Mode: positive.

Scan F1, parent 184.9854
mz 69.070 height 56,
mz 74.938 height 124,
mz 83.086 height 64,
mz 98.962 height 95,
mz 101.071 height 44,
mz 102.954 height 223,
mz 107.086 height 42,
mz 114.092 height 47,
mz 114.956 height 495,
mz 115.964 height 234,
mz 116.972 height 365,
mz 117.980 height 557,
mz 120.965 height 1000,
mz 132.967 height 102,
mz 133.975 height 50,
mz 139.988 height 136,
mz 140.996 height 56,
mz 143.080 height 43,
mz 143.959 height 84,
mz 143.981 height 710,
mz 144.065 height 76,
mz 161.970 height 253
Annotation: Reads as inorganic or metal-containing ion. tR 11.2 min.

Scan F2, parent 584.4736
mz 82.983 height 35,
mz 87.044 height 59 assignment C4H7O2+,
mz 89.060 height 1000 assignment C4H9O2+,
mz 130.112 height 36,
mz 133.086 height 729 assignment C6H13O3+,
mz 177.113 height 198 assignment C8H17O4+,
mz 224.957 height 39,
mz 227.104 height 41,
mz 231.049 height 46,
mz 371.228 height 407 assignment C16H35O9+,
mz 514.802 height 45,
mz 584.476 height 78 assignment precursor
Annotation: Tentatively CCCCCCCCCCCCCCOCCOCCOCCOCCOCCOCCOCCOCCO or a related isomer (C30H62O9, [M+NH4]+). Likely class: Organooxygen compounds. tR 11.4 min.
Structure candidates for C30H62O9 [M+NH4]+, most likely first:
  CCCCCCCCCCCCCCOCCOCCOCCOCCOCCOCCOCCOCCO 0.60
  not listed 0.40

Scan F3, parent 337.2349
mz 80.024 height 52,
mz 119.086 height 56 assignment C9H11+,
mz 123.042 height 47 assignment C5H8NaO2+,
mz 125.021 height 511 assignment C4H6NaO3+,
mz 133.065 height 248 assignment C9H9O+,
mz 151.073 height 48 assignment C7H12NaO2+,
mz 159.117 height 105 assignment C12H15+,
mz 179.105 height 72 assignment C9H16NaO2+,
mz 187.112 height 50,
mz 193.120 height 306 assignment C10H18NaO2+,
mz 195.100 height 46 assignment C9H16NaO3+,
mz 207.100 height 66 assignment C10H16NaO3+,
mz 207.136 height 58 assignment C11H20NaO2+,
mz 209.115 height 158 assignment C10H18NaO3+,
mz 223.132 height 74 assignment C11H20NaO3+,
mz 235.168 height 60 assignment C13H24NaO2+,
mz 249.145 height 52,
mz 249.183 height 1000 assignment C14H26NaO2+,
mz 263.199 height 71 assignment C15H28NaO2+,
mz 277.216 height 74 assignment C18H29O2+,
mz 319.226 height 126 assignment C18H32NaO3+,
mz 337.235 height 575 assignment precursor
Annotation: Best ion formula, uncertain: C18H34NaO4+. A better scan would help confirm this. tR 11.2 min.

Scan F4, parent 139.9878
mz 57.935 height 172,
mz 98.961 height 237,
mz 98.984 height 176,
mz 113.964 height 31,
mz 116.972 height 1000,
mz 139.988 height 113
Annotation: Reads as inorganic or metal-containing ion. tR 11.1 min.

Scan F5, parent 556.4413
mz 87.044 height 40 assignment C4H7O2+,
mz 89.060 height 1000 assignment C4H9O2+,
mz 133.086 height 696 assignment C6H13O3+,
mz 177.112 height 157 assignment C8H17O4+,
mz 221.139 height 43 assignment C10H21O5+,
mz 283.176 height 46 assignment C12H27O7+,
mz 327.202 height 30,
mz 371.228 height 307 assignment C16H35O9+
Annotation: [M+NH4]+ of C28H58O9; probably Octaethylene glycol monododecyl ether, CCCCCCCCCCCCOCCOCCOCCOCCOCCOCCOCCOCCO or a near isomer. Likely class: Organooxygen compounds. tR 11.4 min.
Structure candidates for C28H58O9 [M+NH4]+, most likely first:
  Octaethylene glycol monododecyl ether, CCCCCCCCCCCCOCCOCCOCCOCCOCCOCCOCCOCCO 0.75
  not listed 0.25

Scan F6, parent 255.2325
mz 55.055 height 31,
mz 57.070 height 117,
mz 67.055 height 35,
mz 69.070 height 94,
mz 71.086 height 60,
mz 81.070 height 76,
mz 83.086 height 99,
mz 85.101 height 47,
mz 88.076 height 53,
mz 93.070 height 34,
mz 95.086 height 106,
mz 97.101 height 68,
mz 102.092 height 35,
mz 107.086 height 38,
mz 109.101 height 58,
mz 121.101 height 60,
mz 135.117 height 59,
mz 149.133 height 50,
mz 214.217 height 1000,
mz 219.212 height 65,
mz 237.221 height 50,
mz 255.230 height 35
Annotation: Composition C16H31O2+; not identified further. Some main peaks are unassigned, so the spectrum may be mixed. tR 11.1 min.

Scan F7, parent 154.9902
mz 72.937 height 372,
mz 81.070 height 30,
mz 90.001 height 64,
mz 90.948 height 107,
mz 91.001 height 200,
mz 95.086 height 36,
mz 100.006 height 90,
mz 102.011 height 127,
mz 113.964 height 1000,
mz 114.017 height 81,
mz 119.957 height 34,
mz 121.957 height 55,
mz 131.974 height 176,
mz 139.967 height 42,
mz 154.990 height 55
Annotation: Likely iron adduct ion: FeC4H7N2O+. tR 11.1 min.

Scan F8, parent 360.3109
mz 57.070 height 239 assignment C4H9+,
mz 67.055 height 146 assignment C5H7+,
mz 71.086 height 312 assignment C5H11+,
mz 79.054 height 97 assignment C6H7+,
mz 81.070 height 427 assignment C6H9+,
mz 83.086 height 133 assignment C6H11+,
mz 85.065 height 262 assignment C5H9O+,
mz 85.101 height 111 assignment C6H13+,
mz 95.049 height 144 assignment C6H7O+,
mz 95.086 height 496 assignment C7H11+,
mz 107.085 height 138 assignment C8H11+,
mz 109.065 height 834 assignment C7H9O+,
mz 121.101 height 99 assignment C9H13+,
mz 135.081 height 109 assignment C9H11O+,
mz 137.133 height 98 assignment C10H17+,
mz 155.143 height 183 assignment C10H19O+,
mz 221.190 height 1000,
mz 261.222 height 177 assignment C18H29O+,
mz 279.231 height 169,
mz 319.166 height 186,
mz 319.224 height 364,
mz 360.312 height 225 assignment precursor
Annotation: Best ion formula, uncertain: C20H42NO4+. Another ion of the same compound would help confirm this. tR 11.4 min.

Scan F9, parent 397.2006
mz 67.055 height 41 assignment C5H7+,
mz 69.034 height 78 assignment C4H5O+,
mz 83.049 height 89 assignment C5H7O+,
mz 95.049 height 112 assignment C6H7O+,
mz 101.024 height 158 assignment C4H5O3+,
mz 107.086 height 214 assignment C8H11+,
mz 111.045 height 49 assignment C6H7O2+,
mz 113.060 height 34,
mz 119.086 height 1000 assignment C9H11+,
mz 129.055 height 58 assignment C6H9O3+,
mz 133.065 height 283 assignment C9H9O+,
mz 133.101 height 38,
mz 135.081 height 480 assignment C9H11O+,
mz 145.102 height 52 assignment C11H13+,
mz 149.096 height 49 assignment C10H13O+,
mz 157.102 height 37,
mz 171.116 height 35,
mz 199.112 height 50 assignment C14H15O+,
mz 207.102 height 261 assignment C12H15O3+,
mz 263.128 height 100 assignment C15H19O4+,
mz 379.286 height 35,
mz 397.201 height 33 assignment precursor
Annotation: Likely formula C24H28O5 ([M+H]+, ion C24H29O5+). tR 11.3 min.

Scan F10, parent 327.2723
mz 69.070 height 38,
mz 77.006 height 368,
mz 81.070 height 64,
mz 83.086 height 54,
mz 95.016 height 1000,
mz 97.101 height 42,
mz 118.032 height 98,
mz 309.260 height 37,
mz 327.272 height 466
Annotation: Low-mass fragments fit 83.086 C6H11+, 81.070 C6H9+. tR 11.5 min.

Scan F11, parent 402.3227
mz 53.001 height 41 assignment C3HO+,
mz 74.097 height 676 assignment C4H12N+,
mz 88.076 height 55 assignment C4H10NO+,
mz 129.869 height 40,
mz 136.062 height 885 assignment C5H6N5+,
mz 312.673 height 45,
mz 402.323 height 1000 assignment precursor
Annotation: Likely formula C23H39N5O ([M+H]+, ion C23H40N5O+). Likely class: Imidazopyrimidines. tR 11.3 min.

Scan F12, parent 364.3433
mz 74.097 height 67,
mz 89.060 height 604,
mz 90.063 height 54,
mz 133.086 height 106,
mz 136.083 height 38,
mz 151.097 height 1000 assignment C6H15O4+,
mz 160.838 height 40,
mz 195.124 height 62,
mz 323.256 height 128,
mz 353.941 height 40,
mz 364.344 height 66 assignment precursor
Annotation: Likely formula C20H42O4 ([M+NH4]+, ion C20H46NO4+). Likely class: Organooxygen compounds. tR 11.5 min.
Structure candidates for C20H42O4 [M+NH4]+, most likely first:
  2-[2-(2-tetradecoxyethoxy)ethoxy]ethanol, CCCCCCCCCCCCCCOCCOCCOCCO 0.51
  2-[2-(2-tetradecan-2-yloxyethoxy)ethoxy]ethanol, CCCCCCCCCCCCC(C)OCCOCCOCCO 0.05
  not listed 0.44

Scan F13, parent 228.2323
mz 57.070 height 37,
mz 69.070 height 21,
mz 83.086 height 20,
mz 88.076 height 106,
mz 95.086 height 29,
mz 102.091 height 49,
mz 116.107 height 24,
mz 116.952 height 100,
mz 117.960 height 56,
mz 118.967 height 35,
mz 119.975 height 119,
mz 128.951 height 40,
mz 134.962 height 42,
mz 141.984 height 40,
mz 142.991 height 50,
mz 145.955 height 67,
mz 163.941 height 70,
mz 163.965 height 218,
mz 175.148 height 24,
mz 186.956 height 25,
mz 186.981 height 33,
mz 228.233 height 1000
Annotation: Composition C14H30NO+; not identified further. tR 11.4 min.

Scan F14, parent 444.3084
mz 55.055 height 147 assignment C4H7+,
mz 57.070 height 336 assignment C4H9+,
mz 59.050 height 61 assignment C3H7O+,
mz 74.097 height 51,
mz 79.953 height 38,
mz 83.086 height 263 assignment C6H11+,
mz 88.076 height 45,
mz 95.086 height 45 assignment C7H11+,
mz 98.984 height 69 assignment H4O4P+,
mz 101.096 height 256 assignment C6H13O+,
mz 119.085 height 87 assignment C9H11+,
mz 120.089 height 53,
mz 143.011 height 133 assignment C2H8O5P+,
mz 199.073 height 913 assignment C6H16O5P+,
mz 226.145 height 63 assignment C12H20NO3+,
mz 244.155 height 1000 assignment C12H22NO4+,
mz 244.287 height 48,
mz 271.049 height 53,
mz 299.162 height 815 assignment C12H28O6P+,
mz 399.250 height 518 assignment C18H40O7P+,
mz 409.226 height 49,
mz 435.768 height 45
Annotation: Best ion formula, uncertain: C20H47NO7P+. tR 11.1 min.

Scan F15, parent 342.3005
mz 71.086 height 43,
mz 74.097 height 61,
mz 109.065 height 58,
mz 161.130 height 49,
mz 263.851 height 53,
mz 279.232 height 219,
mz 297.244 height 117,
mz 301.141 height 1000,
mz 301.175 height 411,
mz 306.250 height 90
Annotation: Best ion formula, uncertain: C20H40NO3+. A better scan would help confirm this. Some main peaks are unassigned, so the spectrum may be mixed. tR 11.3 min.

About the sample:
Instrument: Q Exactive
Run details: material: Fries; extract: methanol-water 1:1; method: reverse phase C18, positive ESI, Q Exactive
Title: Burger ingredients common human diet
